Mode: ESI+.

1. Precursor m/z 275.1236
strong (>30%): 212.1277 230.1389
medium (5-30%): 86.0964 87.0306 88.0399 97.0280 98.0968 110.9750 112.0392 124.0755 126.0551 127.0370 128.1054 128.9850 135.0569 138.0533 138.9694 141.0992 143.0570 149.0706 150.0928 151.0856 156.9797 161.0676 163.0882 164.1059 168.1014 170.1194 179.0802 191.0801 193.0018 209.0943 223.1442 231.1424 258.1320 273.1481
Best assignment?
Small ions: 98.0968 C6H12N+, 88.0399 C3H6NO2+, 86.0964 C5H12N+. Elutes at 0.4 min.

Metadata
Species: Homo sapiens
Instrument: maXis
Study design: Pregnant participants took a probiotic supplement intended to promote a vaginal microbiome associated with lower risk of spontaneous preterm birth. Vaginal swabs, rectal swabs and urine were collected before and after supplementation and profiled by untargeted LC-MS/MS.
Treatment: before probiotic supplement
Method: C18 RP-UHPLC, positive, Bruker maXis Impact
Clinical group: pregnant
Material: rectal swab
Dataset: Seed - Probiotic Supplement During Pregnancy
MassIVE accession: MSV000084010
